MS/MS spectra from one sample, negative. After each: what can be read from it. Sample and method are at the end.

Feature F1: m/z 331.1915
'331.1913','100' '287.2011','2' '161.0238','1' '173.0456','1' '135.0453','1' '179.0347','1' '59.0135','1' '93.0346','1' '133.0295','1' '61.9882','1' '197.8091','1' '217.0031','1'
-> Ion formula C20H27O4-; adduct and structure open. CE 27.5.

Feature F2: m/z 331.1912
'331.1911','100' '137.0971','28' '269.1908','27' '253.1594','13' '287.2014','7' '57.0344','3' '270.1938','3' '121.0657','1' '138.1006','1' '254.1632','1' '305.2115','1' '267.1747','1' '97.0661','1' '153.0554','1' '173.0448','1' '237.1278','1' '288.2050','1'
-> Ion formula C20H27O4-; adduct and structure open. CE 27.5.

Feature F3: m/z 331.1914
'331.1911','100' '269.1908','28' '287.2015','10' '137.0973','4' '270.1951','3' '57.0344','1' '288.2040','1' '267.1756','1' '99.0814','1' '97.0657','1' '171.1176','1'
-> Ion formula C20H27O4-; adduct and structure open. CE 27.5.

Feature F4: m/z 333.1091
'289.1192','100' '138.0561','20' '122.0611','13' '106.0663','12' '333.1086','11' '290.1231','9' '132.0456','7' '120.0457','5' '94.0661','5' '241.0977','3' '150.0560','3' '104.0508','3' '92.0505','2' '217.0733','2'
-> Likely formula C16H18N2O6 ([M-H]-, ion C16H17N2O6-). CE 27.5.

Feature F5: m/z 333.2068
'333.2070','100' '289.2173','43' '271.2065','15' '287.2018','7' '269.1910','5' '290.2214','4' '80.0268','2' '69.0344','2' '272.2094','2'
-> Ion formula C20H29O4-; adduct and structure open. CE 27.5.

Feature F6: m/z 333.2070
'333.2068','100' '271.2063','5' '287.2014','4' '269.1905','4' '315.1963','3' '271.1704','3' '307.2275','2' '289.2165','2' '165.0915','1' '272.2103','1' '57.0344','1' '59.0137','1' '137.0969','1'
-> Ion formula C20H29O4-; adduct and structure open. CE 27.5.

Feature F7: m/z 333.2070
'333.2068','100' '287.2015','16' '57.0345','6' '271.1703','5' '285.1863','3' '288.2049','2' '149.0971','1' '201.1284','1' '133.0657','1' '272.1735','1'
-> Ion formula C20H29O4-; adduct and structure open. CE 27.5.

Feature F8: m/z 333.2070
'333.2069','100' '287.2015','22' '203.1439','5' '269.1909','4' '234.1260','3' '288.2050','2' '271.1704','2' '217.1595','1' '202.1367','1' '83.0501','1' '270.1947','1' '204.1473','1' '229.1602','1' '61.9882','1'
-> Ion formula C20H29O4-; adduct and structure open. CE 27.5.

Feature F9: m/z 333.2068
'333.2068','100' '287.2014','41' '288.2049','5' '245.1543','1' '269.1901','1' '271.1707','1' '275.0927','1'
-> Ion formula C20H29O4-; adduct and structure open. CE 27.5.

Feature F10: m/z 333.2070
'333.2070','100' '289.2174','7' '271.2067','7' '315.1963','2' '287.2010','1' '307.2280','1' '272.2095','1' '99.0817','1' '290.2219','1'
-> Ion formula C20H29O4-; adduct and structure open. CE 27.5.

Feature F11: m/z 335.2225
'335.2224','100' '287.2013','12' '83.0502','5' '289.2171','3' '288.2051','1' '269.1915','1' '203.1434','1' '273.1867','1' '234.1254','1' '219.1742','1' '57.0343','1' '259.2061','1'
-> Ion formula C20H31O4-; adduct and structure open. CE 27.5.

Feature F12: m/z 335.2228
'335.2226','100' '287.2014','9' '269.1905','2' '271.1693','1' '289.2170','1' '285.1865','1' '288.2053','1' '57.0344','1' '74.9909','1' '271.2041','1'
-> Ion formula C20H31O4-; adduct and structure open. CE 27.5.

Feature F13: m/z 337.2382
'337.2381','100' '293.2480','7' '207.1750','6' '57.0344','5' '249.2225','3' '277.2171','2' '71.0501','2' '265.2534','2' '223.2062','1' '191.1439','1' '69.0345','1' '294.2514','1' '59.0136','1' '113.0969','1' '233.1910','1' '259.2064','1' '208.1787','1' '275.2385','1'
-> Ion formula C20H33O4-; adduct and structure open. CE 27.5.

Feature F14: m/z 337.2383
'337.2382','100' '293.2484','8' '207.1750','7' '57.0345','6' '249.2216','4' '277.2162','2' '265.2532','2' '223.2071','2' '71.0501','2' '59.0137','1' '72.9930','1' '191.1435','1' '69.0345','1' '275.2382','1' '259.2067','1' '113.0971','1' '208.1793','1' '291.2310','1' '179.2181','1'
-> Ion formula C20H33O4-; adduct and structure open. CE 27.5.

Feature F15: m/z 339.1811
'215.1285','100' '303.1599','89' '125.0972','76'[C8H13O-] '167.0713','50'[C9H11O3-] '285.1495','49' '321.1702','48' '71.0502','38'[C4H7O-] '151.0765','37'[C9H11O2-] '171.1027','33'[C9H15O3-] '201.1131','30'[C10H17O4-] '81.0346','26'[C5H5O-] '111.0451','23'[C6H7O2-] '123.0817','23'[C8H11O-] '95.0503','19'[C6H7O-] '249.1132','18'[C14H17O4- loss of C4H10O2] '213.1128','16' '265.1446','15'[C15H21O4- loss of C3H6O2] '339.1802','13'[C18H27O6- precursor] '137.0606','12'[C8H9O2-] '222.1504','12' '304.1640','11' '57.0345','11'[C3H5O-] '59.0137','10'[C2H3O2-] '139.0771','10'[C8H11O2-] '149.0604','10'[C9H9O2-] '110.0375','9' '97.0658','9'[C6H9O-] '121.0659','9'[C8H9O-]
-> Ion formula C18H27O6-; adduct and structure open. CE 27.5.

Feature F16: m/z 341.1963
'71.0138','100'[C3H3O2-] '109.0659','87'[C7H9O-] '207.1027','87'[C12H15O3-] '59.0138','72'[C2H3O2-] '89.0244','42'[C3H5O3-] '163.1128','42'[C11H15O-] '101.0244','19'[C4H5O3-] '225.1133','19'[C12H17O4-] '97.0659','18'[C6H9O-] '179.0561','16'[C6H11O6-] '181.1230','16' '113.0245','15'[C5H5O3-] '97.0294','14'[C5H5O2-] '135.0813','14'[C9H11O-] '119.0349','14'[C4H7O4-] '199.0971','13' '81.0346','12'[C5H5O-] '171.1031','11'[C9H15O3-] '85.0295','11'[C4H5O2-] '161.0975','9'[C11H13O-] '185.1190','8'[C10H17O3-] '83.0502','8'[C5H7O-] '142.0274','7' '155.1082','6'[C9H15O2-] '58.0824','5' '294.2250','5'
-> Likely formula C18H30O6 ([M-H]-, ion C18H29O6-). CE 27.5.

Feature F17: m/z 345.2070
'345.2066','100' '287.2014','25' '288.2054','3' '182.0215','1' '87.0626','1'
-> Likely formula C21H30O4 ([M-H]-, ion C21H29O4-). CE 27.5.

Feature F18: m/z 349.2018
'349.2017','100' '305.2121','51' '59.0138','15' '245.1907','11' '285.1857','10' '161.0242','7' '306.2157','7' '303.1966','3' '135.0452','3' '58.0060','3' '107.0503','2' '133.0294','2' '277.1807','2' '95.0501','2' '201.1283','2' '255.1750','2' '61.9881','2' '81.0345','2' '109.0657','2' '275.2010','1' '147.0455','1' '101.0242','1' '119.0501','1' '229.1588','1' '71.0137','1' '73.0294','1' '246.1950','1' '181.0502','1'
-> Ion formula C20H29O5-; adduct and structure open. CE 27.5.

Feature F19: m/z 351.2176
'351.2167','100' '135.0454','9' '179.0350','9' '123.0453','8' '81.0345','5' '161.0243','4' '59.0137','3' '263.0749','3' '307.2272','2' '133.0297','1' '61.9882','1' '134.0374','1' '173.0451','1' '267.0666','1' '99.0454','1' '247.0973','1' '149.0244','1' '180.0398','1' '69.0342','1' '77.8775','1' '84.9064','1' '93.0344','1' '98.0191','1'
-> By mass alone: 123.0453 C7H7O2-, 99.0454 C5H7O2-, 93.0344 C6H5O-, 81.0345 C5H5O-, 59.0137 C2H3O2-. No formula scored well. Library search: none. CE 27.5.

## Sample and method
Study organism: Canna indica
Instrument: Q Exactive
Study: Reference metabolome of Canna indica, several tissues, redundant spectra removed
